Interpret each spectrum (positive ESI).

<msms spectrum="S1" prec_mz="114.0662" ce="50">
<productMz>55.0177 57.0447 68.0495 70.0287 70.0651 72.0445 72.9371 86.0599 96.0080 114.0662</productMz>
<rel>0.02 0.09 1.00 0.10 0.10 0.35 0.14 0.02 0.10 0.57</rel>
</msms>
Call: Ion C4H8N3O+, likely [M+H]+ of C4H7N3O; structure open.

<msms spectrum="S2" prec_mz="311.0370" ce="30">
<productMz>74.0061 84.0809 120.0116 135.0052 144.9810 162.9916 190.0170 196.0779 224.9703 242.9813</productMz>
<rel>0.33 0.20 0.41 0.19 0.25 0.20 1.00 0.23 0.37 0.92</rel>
<annotation>"C2H4NS+" "C5H10N+" "C3H6NO2S+" "C3H7N2S2+" "CH5O6S+" "" "C6H8NO4S+" "" "" ""</annotation>
</msms>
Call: Best ion formula, uncertain: C9H15N2O6S2+. Confidence 0.59.

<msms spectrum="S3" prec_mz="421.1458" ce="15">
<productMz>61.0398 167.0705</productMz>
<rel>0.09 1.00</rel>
<annotation>"" "C9H11O3+"</annotation>
</msms>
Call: Best ion formula, uncertain: C16H25N2O11+. This scan alone may not settle the call. Confidence 0.71.

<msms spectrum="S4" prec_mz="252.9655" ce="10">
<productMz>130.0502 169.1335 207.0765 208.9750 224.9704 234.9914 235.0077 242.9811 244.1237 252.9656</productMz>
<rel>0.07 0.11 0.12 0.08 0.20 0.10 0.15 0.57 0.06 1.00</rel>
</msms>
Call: Mass differences fit CO to 224.9704, CO2 to 208.9750. No confident formula. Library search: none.

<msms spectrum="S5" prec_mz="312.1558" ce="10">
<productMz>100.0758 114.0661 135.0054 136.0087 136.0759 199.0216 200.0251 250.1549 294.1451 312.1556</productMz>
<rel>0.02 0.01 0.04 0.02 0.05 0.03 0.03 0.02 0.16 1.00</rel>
<annotation>"C5H10NO+" "C4H8N3O+" "" "" "C8H10NO+" "" "" "C13H20N3O2+ loss of CH2O3" "C14H20N3O4+ loss of H2O" "C14H22N3O5+ precursor"</annotation>
</msms>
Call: Best ion formula, uncertain: C14H22N3O5+. Confidence 0.61.

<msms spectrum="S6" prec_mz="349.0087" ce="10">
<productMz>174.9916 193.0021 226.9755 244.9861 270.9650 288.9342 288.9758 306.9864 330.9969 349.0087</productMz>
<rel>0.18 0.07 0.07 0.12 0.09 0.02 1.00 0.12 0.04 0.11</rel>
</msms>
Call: Reads as inorganic or metal-containing ion. Confidence 0.80.

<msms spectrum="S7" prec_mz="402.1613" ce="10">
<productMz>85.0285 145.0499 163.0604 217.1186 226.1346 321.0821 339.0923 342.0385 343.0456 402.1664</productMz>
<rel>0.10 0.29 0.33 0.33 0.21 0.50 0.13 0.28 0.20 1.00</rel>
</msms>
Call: By mass alone: 163.0604 C6H11O5+, 145.0499 C6H9O4+, 85.0285 C4H5O2+. Often a marker: 163.0604 (hexose oxonium); isomers are possible. No confident formula. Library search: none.

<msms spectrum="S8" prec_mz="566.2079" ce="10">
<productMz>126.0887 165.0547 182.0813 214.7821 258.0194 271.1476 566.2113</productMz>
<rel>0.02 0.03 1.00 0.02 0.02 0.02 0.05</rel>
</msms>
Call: No confident formula. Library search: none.

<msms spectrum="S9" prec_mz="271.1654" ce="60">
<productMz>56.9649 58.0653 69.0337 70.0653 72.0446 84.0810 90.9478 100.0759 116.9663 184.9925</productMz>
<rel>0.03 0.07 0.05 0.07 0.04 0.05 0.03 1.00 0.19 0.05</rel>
<annotation>"" "C3H8N+" "C4H5O+" "C4H8N+" "C3H6NO+" "C5H10N+" "" "C5H10NO+" "" ""</annotation>
</msms>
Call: Best ion formula, uncertain: C13H23N2O4+. Confidence 0.80.

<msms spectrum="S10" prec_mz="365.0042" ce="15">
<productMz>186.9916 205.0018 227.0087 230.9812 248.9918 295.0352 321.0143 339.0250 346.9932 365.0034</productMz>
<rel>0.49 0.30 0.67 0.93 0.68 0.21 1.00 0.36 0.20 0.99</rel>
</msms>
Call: Mass differences fit H2O to 346.9932, CO2 to 321.0143. No confident formula. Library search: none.

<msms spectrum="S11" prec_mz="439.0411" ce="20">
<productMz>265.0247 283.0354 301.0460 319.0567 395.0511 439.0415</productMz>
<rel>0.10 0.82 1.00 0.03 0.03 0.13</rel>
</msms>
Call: Tentative formulas, best first: C20H11N2O10+, score 0.56. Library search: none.

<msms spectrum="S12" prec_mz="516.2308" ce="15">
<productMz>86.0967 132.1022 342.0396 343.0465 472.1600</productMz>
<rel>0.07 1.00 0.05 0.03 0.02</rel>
<annotation>"C5H12N+" "C6H14NO2+" "" "" ""</annotation>
</msms>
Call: Best ion formula, uncertain: C21H34N5O10+. Confidence 0.56.

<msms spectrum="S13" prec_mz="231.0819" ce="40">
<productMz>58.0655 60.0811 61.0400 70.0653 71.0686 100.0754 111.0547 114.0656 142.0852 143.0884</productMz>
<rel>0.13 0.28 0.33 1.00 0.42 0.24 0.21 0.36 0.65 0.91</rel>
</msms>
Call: By mass alone: 70.0653 C4H8N+, 60.0811 C3H10N+, 58.0655 C3H8N+. Often a marker: 70.0653 (proline immonium); isomers are possible. No confident formula. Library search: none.

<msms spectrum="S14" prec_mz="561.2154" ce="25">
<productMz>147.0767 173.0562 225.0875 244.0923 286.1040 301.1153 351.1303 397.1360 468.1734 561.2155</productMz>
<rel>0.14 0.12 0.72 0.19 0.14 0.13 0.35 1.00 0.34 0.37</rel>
<annotation>"C5H11N2O3+" "C6H9N2O4+" "C10H13N2O4+" "C9H14N3O5+" "C11H16N3O6+" "C11H17N4O6+" "C15H19N4O6+" "C16H21N4O8+" "C19H26N5O9+ loss of C2H7NO3" "C21H33N6O12+ precursor"</annotation>
</msms>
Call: Ion C21H33N6O12+, likely [M+H]+ of C21H32N6O12; structure open. This scan alone may not settle the call. Confidence 0.86.

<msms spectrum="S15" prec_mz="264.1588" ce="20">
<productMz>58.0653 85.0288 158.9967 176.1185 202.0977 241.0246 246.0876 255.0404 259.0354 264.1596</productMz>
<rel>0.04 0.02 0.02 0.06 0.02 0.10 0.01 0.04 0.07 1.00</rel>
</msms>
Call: By mass alone: 85.0288 C4H5O2+, 58.0653 C3H8N+. No confident formula. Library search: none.

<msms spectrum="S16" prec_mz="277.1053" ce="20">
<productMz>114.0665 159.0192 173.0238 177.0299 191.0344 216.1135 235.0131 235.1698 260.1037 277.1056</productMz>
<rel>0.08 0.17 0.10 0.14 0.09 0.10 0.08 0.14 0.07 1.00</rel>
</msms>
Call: By mass alone: 114.0665 C4H8N3O+. No confident formula. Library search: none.

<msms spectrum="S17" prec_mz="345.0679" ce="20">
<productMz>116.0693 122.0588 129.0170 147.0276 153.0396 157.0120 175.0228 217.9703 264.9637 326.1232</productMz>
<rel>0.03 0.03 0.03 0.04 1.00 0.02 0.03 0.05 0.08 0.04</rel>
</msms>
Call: Tentative formulas, best first: C11H13N4O9+, score 0.20. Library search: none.

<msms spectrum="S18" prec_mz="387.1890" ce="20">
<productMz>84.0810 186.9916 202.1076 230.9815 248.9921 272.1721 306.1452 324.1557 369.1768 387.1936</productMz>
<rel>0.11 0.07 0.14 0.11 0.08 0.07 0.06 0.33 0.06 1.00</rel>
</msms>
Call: By mass alone: 84.0810 C5H10N+. Often a marker: 84.0810 (lysine or pipecolate immonium); isomers are possible. No confident formula. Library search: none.

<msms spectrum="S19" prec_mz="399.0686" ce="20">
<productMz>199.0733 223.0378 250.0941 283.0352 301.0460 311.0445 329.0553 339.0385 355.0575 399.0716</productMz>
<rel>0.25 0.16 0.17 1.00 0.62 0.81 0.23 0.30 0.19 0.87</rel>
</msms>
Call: Best ion formula, uncertain: C15H20KO10+. This ion alone may not settle the call.

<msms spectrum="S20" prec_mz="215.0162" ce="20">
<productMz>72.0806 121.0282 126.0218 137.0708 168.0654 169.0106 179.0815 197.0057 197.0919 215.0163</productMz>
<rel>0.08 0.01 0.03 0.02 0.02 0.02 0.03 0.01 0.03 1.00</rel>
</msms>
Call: Mass differences fit H2O to 197.0057, CH2O2 to 169.0106. No confident formula. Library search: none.

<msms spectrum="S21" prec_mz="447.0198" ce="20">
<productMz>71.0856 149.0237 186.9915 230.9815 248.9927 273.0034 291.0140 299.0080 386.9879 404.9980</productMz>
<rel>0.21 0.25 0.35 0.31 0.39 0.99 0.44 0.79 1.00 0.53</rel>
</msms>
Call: By mass alone: 71.0856 C5H11+. Tentative formulas, best first: C11H17N2O13P2+, score 0.16. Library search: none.

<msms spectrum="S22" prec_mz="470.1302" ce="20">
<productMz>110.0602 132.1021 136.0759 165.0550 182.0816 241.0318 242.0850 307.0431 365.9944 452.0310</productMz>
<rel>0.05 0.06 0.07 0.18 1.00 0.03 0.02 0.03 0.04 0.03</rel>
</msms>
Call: By mass alone: 136.0759 C8H10NO+, 132.1021 C6H14NO2+. No confident formula. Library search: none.

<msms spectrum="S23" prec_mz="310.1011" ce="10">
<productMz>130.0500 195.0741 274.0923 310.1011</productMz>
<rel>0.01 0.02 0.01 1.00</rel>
<annotation>"C5H8NO3+" "C7H12N2NaO3+" "" "C11H17N3NaO6+ precursor"</annotation>
</msms>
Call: Best ion formula, uncertain: C11H17N3NaO6+. Confidence 0.66.

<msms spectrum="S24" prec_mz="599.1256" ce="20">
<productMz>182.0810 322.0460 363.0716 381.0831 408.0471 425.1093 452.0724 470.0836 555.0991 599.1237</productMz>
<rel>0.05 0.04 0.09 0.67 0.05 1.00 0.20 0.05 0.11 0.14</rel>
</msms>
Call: Tentative formulas, best first: C26H23N4O13+, score 0.13. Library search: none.

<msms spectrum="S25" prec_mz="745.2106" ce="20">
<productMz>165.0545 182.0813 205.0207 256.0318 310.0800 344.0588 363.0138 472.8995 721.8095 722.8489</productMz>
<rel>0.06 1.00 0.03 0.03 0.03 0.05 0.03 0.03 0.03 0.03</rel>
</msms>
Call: Tentative formulas, best first: C26H41N4O19S+, score 0.08. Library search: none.

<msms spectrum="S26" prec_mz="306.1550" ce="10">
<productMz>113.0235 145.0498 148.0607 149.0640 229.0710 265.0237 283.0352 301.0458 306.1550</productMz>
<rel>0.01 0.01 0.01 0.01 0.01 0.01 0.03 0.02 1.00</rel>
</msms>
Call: By mass alone: 148.0607 C5H10NO4+, 145.0498 C6H9O4+, 113.0235 C5H5O3+. No confident formula. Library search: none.

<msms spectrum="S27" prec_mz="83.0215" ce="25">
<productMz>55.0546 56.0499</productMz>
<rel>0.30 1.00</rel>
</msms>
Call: Best ion formula, uncertain: CH4N2NaO+.

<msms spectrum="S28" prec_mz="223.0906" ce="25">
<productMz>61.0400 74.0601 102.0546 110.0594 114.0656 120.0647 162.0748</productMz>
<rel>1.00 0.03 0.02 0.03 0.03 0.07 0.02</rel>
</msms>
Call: Tentative formulas, best first: C11H15N2OS+, score 0.43. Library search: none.

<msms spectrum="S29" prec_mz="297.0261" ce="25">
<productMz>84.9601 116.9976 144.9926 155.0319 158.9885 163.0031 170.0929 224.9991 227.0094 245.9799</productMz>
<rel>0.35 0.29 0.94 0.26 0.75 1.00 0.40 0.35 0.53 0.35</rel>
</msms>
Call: No confident formula. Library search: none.

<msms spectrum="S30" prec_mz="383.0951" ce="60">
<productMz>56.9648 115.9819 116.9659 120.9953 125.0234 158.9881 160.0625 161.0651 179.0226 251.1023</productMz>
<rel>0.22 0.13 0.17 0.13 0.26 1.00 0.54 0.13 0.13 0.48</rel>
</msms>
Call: By mass alone: 160.0625 C7H6N5+, 125.0234 C6H5O3+. No confident formula. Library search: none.

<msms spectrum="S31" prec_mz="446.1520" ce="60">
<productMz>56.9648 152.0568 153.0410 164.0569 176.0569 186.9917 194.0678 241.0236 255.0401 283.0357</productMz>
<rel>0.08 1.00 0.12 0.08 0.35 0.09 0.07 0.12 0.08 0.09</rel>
<annotation>"" "C5H6N5O+" "C5H5N4O2+" "C6H6N5O+" "C7H6N5O+" "" "C7H8N5O2+" "" "C13H7N2O4+" ""</annotation>
</msms>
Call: Best ion formula, uncertain: C16H24N5O10+. Confidence 0.54.

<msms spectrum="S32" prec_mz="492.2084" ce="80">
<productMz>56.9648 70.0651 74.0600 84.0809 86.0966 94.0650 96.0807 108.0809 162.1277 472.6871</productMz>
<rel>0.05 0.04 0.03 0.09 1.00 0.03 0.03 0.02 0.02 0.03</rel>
<annotation>"" "" "" "C5H10N+" "C5H12N+" "" "" "" "" ""</annotation>
</msms>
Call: Best ion formula, uncertain: C21H34NO12+. Confidence 0.58.

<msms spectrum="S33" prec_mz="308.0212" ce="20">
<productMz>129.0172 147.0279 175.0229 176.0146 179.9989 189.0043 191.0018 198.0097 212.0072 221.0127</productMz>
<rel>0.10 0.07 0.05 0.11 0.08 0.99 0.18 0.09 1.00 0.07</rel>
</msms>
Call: Likely calcium adduct ion: CaC13H11NO4Na+. Confidence 0.64.

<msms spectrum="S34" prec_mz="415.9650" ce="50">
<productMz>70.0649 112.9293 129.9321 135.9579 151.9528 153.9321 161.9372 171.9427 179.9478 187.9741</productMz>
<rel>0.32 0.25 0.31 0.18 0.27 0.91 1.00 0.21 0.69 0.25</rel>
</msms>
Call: Reads as inorganic or metal-containing ion. Confidence 0.80.

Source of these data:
Source given for the study: Homo sapiens
Project: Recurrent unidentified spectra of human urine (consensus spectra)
